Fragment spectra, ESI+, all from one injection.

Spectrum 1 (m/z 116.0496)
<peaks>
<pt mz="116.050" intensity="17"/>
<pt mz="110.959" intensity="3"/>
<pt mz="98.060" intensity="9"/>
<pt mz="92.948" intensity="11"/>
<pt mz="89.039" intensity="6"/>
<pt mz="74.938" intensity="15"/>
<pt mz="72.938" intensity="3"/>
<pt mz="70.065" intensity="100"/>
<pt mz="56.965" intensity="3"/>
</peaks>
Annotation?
Ion formula C8H6N+; adduct and structure open. Possibly formed in the source. Much of the strong signal is not assigned to this ion. Retention time: 91 s.

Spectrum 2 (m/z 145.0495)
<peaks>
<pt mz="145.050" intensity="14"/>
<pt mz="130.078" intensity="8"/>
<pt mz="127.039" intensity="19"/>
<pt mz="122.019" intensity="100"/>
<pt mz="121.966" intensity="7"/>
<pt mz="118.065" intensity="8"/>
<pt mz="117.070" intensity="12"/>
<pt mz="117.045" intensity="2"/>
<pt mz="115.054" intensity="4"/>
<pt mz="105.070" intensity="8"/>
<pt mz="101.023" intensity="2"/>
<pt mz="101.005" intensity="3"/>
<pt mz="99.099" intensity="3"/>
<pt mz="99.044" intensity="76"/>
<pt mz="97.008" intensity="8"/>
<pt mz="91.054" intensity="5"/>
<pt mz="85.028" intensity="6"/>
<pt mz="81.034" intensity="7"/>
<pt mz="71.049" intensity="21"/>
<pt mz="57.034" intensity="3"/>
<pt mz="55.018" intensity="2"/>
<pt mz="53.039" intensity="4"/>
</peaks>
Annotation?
Precursor loses H2O to 127.039, CH2O2 to 99.044, C2H2O3 to 71.049. Assigned ions: 127.039 C6H7O3+, 99.044 C5H7O2+, 71.049 C4H7O+. Ion formula C6H9O4+; adduct and structure open. Retention time: 94 s.

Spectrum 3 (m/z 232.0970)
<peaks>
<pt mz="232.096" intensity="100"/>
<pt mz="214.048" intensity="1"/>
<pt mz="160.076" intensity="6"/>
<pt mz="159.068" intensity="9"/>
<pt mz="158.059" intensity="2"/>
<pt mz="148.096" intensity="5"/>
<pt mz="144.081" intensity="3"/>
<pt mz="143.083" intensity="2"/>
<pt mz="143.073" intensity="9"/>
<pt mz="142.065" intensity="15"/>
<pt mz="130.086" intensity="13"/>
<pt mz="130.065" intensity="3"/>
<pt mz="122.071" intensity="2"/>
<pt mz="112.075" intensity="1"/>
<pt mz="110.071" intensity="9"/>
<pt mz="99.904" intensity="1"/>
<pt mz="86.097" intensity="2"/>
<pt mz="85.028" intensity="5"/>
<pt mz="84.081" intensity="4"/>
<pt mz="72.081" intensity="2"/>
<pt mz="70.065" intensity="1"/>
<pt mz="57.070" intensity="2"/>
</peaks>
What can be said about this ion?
Fragments: 160.076 C10H10NO+, 142.065 C10H8N+. C13H14NO3+; most likely C13H13NO3 as [M+H]+. No structure assigned. Likely class: Quinolines and derivatives. Retention time: 94 s.

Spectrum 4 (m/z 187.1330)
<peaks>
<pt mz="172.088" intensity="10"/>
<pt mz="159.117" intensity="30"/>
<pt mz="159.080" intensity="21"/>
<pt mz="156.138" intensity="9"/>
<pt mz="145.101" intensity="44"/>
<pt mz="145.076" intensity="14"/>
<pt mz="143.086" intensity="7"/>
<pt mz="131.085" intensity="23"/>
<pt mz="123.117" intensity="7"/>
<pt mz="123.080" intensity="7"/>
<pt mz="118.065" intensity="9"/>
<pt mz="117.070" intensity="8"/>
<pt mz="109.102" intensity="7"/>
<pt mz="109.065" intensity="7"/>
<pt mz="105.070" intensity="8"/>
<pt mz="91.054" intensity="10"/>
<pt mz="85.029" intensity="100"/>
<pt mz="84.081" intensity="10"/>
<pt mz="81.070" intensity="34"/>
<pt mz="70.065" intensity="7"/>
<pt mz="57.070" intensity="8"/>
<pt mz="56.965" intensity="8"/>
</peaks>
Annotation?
Fragments with one fitting formula: 109.102 C8H13+, 85.029 C4H5O2+, 81.070 C6H9+, 57.070 C4H9+. Retention time: 99 s.

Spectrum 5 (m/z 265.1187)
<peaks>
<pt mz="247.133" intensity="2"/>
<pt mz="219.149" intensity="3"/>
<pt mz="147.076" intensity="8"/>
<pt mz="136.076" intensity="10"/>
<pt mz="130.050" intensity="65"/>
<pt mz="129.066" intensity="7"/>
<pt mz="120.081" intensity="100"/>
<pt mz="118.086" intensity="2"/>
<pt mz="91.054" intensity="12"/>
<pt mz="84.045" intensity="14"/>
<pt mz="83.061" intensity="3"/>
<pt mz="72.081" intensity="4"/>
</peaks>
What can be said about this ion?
Precursor loses C5H7NO3 to 136.076. Fragment formulas: 130.050 C5H8NO3+, 120.081 C8H10N+. Likely Phenylacetylglutamine, NC(=O)CCC(NC(=O)Cc1ccccc1)C(=O)O (C13H16N2O4, [M+H]+). Likely class: Carboxylic acids and derivatives. Retention time: 101 s.
Ranked candidates for C13H16N2O4 [M+H]+: Phenylacetylglutamine, NC(=O)CCC(NC(=O)Cc1ccccc1)C(=O)O: 82%; not listed: 18%

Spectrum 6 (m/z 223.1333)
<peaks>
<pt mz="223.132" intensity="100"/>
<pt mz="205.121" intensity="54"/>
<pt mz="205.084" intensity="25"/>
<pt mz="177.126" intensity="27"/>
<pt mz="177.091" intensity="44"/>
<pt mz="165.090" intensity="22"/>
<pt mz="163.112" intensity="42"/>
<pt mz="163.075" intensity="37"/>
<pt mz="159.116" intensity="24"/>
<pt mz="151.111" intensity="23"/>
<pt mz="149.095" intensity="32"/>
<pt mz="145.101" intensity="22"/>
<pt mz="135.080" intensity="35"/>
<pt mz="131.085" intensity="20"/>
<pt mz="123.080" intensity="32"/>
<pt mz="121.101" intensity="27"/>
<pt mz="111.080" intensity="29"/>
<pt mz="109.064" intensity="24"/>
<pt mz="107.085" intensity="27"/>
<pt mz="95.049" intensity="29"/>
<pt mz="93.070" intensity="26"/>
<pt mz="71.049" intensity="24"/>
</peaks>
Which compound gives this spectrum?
Precursor loses C2H6O to 177.091, C2H4O2 to 163.112. Fragments with one fitting formula: 163.112 C11H15O+, 135.080 C9H11O+, 111.080 C7H11O+, 109.064 C7H9O+, 107.085 C8H11+, 95.049 C6H7O+, 93.070 C7H9+, 71.049 C4H7O+. Retention time: 102 s.

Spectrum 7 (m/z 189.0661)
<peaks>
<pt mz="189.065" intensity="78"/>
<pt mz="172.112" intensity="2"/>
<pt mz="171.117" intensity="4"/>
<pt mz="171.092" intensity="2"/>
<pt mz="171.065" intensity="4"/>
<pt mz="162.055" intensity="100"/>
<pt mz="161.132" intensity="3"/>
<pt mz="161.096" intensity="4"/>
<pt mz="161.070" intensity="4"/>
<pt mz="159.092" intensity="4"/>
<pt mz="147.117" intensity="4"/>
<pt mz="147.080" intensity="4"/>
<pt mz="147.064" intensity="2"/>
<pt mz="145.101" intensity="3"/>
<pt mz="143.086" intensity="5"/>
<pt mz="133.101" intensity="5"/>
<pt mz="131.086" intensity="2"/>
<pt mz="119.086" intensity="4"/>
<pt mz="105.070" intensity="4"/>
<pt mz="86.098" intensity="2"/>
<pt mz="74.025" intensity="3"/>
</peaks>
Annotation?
Precursor loses HCN to 162.055. Ion formula probably C10H9N2O2+. This ion alone may not settle the call. Retention time: 103 s.

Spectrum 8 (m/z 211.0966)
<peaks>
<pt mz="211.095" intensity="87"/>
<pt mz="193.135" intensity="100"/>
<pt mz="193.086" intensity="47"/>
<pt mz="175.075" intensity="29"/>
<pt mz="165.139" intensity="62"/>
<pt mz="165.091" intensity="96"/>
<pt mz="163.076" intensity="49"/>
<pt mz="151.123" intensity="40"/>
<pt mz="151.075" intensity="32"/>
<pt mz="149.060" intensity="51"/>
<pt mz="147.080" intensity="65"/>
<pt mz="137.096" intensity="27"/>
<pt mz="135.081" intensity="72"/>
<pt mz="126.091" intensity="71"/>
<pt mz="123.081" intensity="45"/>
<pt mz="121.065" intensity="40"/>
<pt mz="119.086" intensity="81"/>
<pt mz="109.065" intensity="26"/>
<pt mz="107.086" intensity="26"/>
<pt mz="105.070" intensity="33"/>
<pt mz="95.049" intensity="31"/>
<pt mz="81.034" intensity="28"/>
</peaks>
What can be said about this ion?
Precursor loses H2O to 193.086, CH2O2 to 165.091, C2H4O2 to 151.075, CH2O2 + H2O to 147.080. Main product ions: 165.091 C10H13O2+, 135.081 C9H11O+, 119.086 C9H11+. Ion formula C11H15O4+; adduct and structure open. Retention time: 104 s.

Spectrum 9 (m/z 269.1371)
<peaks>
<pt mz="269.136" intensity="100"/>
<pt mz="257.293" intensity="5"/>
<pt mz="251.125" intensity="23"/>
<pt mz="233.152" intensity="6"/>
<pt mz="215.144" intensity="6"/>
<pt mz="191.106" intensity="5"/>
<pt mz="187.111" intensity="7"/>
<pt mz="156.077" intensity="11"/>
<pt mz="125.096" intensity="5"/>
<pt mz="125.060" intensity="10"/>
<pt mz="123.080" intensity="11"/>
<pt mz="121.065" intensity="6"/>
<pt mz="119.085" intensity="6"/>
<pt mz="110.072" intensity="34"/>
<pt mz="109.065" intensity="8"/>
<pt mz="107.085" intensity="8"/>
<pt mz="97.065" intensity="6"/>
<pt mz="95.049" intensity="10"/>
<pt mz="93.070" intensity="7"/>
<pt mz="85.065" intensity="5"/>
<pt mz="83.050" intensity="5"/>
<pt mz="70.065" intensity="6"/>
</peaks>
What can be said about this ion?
Precursor loses C6H10O4 to 123.080, C6H10O5 to 107.085. Fragments with one fitting formula: 156.077 C6H10N3O2+, 125.060 C7H9O2+, 123.080 C8H11O+, 110.072 C5H8N3+, 109.065 C7H9O+, 107.085 C8H11+, 95.049 C6H7O+, 93.070 C7H9+. Retention time: 104 s.

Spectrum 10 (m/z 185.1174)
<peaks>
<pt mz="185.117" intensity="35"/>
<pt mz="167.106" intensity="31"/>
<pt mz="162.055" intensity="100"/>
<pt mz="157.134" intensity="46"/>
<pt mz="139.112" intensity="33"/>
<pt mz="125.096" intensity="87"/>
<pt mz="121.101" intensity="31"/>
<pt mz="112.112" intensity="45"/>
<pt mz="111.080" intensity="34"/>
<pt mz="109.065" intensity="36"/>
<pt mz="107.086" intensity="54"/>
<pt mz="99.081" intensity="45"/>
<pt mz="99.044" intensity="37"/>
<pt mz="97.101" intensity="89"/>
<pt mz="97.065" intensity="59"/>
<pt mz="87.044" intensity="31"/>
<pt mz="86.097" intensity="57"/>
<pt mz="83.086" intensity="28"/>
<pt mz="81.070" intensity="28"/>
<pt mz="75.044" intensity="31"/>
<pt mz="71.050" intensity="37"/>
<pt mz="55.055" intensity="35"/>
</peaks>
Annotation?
Precursor loses H2O to 167.106, CH2O2 to 139.112, C2H4O2 to 125.096. Fragments with one fitting formula: 125.096 C8H13O+, 112.112 C7H14N+, 107.086 C8H11+, 99.081 C6H11O+, 99.044 C5H7O2+, 97.101 C7H13+, 97.065 C6H9O+, 71.050 C4H7O+. Retention time: 106 s.

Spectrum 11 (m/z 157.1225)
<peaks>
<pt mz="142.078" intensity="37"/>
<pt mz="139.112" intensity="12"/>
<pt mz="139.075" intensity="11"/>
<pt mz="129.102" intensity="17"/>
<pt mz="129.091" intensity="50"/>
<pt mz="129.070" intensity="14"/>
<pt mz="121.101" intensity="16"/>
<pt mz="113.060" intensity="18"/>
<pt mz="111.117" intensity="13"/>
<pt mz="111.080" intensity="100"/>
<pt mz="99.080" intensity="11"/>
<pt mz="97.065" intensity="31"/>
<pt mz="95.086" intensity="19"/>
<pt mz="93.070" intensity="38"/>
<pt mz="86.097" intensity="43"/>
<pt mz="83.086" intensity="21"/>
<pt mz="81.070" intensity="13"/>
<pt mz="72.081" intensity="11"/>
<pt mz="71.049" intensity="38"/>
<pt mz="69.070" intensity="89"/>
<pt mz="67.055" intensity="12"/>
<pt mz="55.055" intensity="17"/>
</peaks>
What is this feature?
Precursor loses H2O to 139.112, C2H4 to 129.091, CH2O2 to 111.117, C2H6O to 111.080. Fragments with one fitting formula: 129.091 C7H13O2+, 111.080 C7H11O+, 97.065 C6H9O+, 95.086 C7H11+, 86.097 C5H12N+, 83.086 C6H11+, 71.049 C4H7O+, 69.070 C5H9+. Retention time: 119 s.

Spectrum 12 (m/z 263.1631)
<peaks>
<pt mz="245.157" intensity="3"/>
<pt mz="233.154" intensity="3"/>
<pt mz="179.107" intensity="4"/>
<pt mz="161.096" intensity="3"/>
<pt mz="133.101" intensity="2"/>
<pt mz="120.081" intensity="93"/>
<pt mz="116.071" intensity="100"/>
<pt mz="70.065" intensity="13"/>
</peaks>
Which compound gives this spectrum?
Fragments with one fitting formula: 70.065 C4H8N+. Retention time: 122 s.

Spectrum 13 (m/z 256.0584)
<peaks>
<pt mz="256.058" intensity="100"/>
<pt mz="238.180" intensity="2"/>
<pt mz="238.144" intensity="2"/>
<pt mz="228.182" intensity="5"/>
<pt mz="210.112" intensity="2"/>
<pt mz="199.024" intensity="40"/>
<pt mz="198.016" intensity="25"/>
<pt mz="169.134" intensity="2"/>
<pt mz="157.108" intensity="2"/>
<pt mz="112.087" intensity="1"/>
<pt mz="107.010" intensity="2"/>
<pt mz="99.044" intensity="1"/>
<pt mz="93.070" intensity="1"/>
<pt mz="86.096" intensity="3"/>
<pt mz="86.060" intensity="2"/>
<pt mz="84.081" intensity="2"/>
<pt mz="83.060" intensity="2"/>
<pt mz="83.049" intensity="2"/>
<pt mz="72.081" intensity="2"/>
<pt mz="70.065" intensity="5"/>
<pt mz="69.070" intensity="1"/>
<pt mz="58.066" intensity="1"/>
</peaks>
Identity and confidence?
Ion formula probably C12H11NNaO4+. This ion alone may not settle the call. Retention time: 128 s.

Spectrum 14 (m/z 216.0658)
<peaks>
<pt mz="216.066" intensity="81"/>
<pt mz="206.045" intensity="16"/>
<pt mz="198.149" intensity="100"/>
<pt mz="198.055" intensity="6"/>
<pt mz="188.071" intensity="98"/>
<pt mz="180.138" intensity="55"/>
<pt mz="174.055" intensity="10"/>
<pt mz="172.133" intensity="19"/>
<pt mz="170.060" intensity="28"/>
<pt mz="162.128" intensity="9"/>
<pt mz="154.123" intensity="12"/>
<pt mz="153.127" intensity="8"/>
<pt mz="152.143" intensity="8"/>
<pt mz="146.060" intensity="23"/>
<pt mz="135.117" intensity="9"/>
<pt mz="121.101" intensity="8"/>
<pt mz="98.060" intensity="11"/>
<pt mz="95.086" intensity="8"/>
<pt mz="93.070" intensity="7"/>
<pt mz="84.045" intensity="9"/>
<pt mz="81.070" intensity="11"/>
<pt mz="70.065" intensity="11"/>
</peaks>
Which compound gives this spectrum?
Precursor loses CO to 188.071, C2H2O to 174.055, CH2O2 to 170.060. Main product ions: 198.055 C12H8NO2+, 188.071 C11H10NO2+, 174.055 C10H8NO2+, 170.060 C11H8NO+, 146.060 C9H8NO+, 84.045 C4H6NO+. Ion formula probably C12H10NO3+. Retention time: 128 s.

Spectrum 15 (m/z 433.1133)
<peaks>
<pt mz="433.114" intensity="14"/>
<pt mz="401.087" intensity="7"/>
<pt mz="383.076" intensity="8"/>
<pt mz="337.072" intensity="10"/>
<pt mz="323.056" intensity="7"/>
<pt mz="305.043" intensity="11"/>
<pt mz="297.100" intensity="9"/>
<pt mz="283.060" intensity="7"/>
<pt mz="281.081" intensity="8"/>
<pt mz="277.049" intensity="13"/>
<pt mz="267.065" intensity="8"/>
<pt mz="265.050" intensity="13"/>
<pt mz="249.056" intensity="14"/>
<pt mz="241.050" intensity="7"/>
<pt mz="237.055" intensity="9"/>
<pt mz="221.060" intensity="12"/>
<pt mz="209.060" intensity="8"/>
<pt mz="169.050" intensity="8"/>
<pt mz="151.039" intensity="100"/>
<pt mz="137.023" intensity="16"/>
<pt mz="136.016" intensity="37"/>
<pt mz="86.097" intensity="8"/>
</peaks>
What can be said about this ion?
Main product ions: 265.050 C16H9O4+, 151.039 C8H7O3+, 137.023 C7H5O3+. Ion formula probably C21H21O10+. Retention time: 133 s.

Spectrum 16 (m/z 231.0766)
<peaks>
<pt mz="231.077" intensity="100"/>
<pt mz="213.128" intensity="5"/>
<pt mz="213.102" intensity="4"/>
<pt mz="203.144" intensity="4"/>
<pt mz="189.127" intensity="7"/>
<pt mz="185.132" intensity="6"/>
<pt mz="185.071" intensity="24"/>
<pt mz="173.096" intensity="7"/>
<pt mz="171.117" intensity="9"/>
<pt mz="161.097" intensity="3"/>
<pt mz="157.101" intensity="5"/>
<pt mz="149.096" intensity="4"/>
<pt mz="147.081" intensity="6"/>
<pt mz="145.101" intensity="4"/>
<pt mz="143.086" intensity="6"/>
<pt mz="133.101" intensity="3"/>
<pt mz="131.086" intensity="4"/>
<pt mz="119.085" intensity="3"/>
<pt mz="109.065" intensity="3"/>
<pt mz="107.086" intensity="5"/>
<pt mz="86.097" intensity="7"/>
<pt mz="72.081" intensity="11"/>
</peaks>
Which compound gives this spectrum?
Precursor loses CH2O2 to 185.071. Fragments with one fitting formula: 149.096 C10H13O+, 143.086 C11H11+, 119.085 C9H11+, 109.065 C7H9O+, 107.086 C8H11+. Retention time: 135 s.

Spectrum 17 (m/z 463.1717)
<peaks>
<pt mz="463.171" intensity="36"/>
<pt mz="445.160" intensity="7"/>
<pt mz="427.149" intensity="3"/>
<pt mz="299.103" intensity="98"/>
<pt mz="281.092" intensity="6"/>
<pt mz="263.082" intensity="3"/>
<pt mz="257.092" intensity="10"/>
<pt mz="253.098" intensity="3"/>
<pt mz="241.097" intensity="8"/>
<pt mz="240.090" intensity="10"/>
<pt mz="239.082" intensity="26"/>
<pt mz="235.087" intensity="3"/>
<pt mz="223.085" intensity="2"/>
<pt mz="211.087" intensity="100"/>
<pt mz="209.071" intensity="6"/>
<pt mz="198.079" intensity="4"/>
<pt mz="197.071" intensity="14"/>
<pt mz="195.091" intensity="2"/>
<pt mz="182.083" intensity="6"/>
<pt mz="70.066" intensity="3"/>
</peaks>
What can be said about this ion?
Candidate ion formulas, none certain: C22H27N2O9+, score 0.82. If right, neutral C22H26N2O9, [M+H]+. If C22H27N2O9+: fragment formulas: 299.103 C16H15N2O4+, 239.082 C14H11N2O2+, 211.087 C13H11N2O+. Retention time: 137 s.

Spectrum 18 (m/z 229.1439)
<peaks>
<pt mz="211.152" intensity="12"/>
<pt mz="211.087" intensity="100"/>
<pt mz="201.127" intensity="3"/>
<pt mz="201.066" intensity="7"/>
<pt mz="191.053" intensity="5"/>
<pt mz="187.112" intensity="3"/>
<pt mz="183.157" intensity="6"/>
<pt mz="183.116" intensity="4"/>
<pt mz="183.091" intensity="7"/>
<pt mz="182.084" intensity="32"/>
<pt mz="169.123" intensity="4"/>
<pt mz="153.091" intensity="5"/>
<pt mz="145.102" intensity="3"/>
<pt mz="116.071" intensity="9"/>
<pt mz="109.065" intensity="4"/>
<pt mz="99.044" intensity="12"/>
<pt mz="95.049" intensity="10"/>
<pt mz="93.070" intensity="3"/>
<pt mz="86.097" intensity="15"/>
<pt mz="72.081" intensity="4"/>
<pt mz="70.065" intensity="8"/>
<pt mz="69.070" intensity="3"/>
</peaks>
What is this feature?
Fragments with one fitting formula: 99.044 C5H7O2+, 95.049 C6H7O+, 86.097 C5H12N+, 70.065 C4H8N+. Retention time: 137 s.

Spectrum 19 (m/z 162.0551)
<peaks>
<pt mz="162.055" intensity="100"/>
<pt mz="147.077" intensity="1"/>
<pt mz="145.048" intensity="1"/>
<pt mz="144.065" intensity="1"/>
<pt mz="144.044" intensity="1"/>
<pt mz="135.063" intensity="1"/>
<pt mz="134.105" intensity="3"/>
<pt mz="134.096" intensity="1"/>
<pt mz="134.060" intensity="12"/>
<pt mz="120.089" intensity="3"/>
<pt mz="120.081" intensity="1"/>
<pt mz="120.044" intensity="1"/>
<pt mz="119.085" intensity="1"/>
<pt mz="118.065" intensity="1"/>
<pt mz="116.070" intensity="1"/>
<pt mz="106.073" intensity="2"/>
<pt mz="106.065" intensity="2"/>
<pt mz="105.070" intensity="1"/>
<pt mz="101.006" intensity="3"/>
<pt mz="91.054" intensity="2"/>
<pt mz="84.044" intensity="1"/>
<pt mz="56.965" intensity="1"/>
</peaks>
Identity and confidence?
Precursor loses CO to 134.060, C2H2O to 120.044, CO2 to 118.065. C9H8NO2+; most likely C9H7NO2 as [M+H]+. No structure assigned. Retention time: 139 s.
Ranked candidates for C9H7NO2 [M+H]+: 7-Methylisatin, Cc1cccc2c1NC(=O)C2=O: 10%; quinoline-2,6-diol, Oc1ccc2nc(O)ccc2c1: 5%; CC1=CC(=O)c2[nH]ccc2C1=O: 4%; not listed: 81%

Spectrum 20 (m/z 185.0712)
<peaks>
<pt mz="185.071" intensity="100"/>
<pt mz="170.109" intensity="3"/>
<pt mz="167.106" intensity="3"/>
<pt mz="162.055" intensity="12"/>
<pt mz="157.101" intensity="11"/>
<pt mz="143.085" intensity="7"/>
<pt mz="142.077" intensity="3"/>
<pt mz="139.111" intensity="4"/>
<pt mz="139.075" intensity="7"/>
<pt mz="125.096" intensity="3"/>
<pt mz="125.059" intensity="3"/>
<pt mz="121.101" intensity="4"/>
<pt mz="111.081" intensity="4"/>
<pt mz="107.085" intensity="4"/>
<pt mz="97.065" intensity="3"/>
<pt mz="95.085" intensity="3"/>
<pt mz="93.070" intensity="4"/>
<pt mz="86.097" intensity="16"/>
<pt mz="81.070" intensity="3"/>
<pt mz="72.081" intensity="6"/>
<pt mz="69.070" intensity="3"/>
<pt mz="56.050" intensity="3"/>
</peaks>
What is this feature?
Ion formula C11H9N2O+; adduct and structure open. Possibly formed in the source. Retention time: 140 s.

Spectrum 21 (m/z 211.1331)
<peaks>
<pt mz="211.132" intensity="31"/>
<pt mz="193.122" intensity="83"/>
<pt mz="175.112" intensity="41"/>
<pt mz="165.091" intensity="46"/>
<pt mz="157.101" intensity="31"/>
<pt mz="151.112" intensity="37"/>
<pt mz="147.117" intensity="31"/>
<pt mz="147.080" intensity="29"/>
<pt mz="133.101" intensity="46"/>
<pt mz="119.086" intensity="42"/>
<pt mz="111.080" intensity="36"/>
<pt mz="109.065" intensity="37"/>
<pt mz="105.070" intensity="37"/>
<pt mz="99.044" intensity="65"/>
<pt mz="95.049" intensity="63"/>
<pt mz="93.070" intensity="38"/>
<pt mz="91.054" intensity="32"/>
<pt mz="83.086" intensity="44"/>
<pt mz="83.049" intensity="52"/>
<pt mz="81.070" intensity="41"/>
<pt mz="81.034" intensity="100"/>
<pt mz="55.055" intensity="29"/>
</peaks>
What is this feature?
Precursor loses H2O to 193.122, 2 H2O to 175.112, C2H6O to 165.091, C2H4O2 to 151.112. Fragments with one fitting formula: 119.086 C9H11+, 99.044 C5H7O2+, 95.049 C6H7O+, 93.070 C7H9+, 83.086 C6H11+, 83.049 C5H7O+, 81.070 C6H9+, 81.034 C5H5O+. Retention time: 145 s.

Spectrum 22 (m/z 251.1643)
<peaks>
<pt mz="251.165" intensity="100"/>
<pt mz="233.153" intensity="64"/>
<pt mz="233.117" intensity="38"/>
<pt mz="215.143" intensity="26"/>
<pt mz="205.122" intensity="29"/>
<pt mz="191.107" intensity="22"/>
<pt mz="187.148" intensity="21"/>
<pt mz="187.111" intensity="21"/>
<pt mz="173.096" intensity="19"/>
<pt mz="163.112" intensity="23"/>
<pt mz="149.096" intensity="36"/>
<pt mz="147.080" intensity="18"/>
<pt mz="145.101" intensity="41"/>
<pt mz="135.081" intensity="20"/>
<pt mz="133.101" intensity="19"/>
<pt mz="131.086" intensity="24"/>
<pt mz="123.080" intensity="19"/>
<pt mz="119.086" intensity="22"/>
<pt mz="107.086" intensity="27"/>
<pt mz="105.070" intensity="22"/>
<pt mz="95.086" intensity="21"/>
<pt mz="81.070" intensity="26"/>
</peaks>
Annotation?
Precursor loses H2O to 233.153, 2 H2O to 215.143, C2H6O to 205.122, CH2O2 + H2O to 187.148. Fragments with one fitting formula: 163.112 C11H15O+, 149.096 C10H13O+, 135.081 C9H11O+, 119.086 C9H11+, 107.086 C8H11+, 105.070 C8H9+, 95.086 C7H11+, 81.070 C6H9+. Retention time: 146 s.

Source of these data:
Source given for the study: environmental samples
Acquired on: Q Exactive
Sample: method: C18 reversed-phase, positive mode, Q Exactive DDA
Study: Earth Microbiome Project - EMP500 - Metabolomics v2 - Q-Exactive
